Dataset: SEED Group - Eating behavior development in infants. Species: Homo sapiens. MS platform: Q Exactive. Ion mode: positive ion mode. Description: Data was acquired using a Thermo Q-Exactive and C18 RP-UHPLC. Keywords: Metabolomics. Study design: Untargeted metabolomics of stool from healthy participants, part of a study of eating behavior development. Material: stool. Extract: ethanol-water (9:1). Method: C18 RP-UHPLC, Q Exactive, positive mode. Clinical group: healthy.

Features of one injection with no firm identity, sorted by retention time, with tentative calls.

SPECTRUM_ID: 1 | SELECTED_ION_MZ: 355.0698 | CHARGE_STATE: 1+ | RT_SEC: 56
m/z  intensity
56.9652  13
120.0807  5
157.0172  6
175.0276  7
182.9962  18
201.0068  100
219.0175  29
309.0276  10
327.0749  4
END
Reads as metal adduct ion. Confidence 0.51.

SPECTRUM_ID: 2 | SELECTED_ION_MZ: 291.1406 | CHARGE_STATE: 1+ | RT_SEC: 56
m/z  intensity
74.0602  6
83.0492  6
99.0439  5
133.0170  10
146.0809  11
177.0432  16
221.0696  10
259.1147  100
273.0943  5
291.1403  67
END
C11H24NaO7+; most likely C11H24O7 as [M+Na]+. No structure assigned. This ion alone may not settle the call. Confidence 0.73.
Peak formulas, by exact mass: 83.0492 C5H7O+ | 99.0439 C5H7O2+ | 259.1147 C10H20NaO6+ | 291.1403 precursor

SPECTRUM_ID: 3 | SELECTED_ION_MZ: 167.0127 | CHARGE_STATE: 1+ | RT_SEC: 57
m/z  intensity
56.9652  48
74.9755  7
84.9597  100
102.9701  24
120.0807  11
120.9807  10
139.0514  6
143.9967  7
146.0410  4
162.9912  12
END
Reads as inorganic or metal-containing ion. Confidence 0.80.

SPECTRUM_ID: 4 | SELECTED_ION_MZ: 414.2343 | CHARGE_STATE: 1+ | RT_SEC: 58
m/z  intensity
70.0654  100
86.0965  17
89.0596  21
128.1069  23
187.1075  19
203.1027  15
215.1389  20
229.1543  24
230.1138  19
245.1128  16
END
Best ion formula, uncertain: C18H32N5O6+. Confidence 0.61.
Peak formulas, by exact mass: 70.0654 C4H8N+ | 86.0965 C5H12N+ | 89.0596 C4H9O2+ | 128.1069 C7H14NO+ | 187.1075 C8H15N2O3+ | 203.1027 C8H15N2O4+ | 215.1389 C10H19N2O3+ | 229.1543 C11H21N2O3+ | 230.1138 C9H16N3O4+ | 245.1128 C10H17N2O5+

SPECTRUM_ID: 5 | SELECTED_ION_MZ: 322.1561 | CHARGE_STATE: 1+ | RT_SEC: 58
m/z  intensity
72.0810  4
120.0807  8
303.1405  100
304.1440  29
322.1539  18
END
Best ion formula, uncertain: C16H24N3O2S+. This scan alone may not settle the call. Confidence 0.66.
Peak formulas, by exact mass: 72.0810 C4H10N+ | 120.0807 C8H10N+ | 303.1405 C16H21N3OS+•
Ranked candidates for C16H23N3O2S [M+H]+: CCCCOCC(O)CCc1n[nH]c(=S)n1-c1ccccc1 24% | other 76%

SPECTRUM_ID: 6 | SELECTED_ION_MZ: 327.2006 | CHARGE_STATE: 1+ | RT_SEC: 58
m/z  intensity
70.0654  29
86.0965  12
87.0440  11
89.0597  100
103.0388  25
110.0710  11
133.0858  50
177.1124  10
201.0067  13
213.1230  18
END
Fragments with one fitting formula: 110.0710 C5H8N3+, 103.0388 C4H7O3+, 89.0597 C4H9O2+, 87.0440 C4H7O2+, 86.0965 C5H12N+, 70.0654 C4H8N+. Possible markers: 89.0597 (polyethylene glycol unit), 70.0654 (proline immonium). Formula: undetermined. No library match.

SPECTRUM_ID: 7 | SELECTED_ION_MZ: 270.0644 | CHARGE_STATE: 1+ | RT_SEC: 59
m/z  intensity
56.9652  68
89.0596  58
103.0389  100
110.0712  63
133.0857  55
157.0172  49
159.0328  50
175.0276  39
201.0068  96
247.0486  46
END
Reads as calcium adduct ion (CaC10H16NO5+). Confidence 0.63.

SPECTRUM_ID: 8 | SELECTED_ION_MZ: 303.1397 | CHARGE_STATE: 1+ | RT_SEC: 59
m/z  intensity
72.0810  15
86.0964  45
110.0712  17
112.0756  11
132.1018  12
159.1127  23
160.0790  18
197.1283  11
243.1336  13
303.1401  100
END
Fragments with one fitting formula: 110.0712 C5H8N3+, 86.0964 C5H12N+, 72.0810 C4H10N+. Possible markers: 110.0712 (histidine immonium), 86.0964 (leucine or isoleucine immonium). Formula: undetermined. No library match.
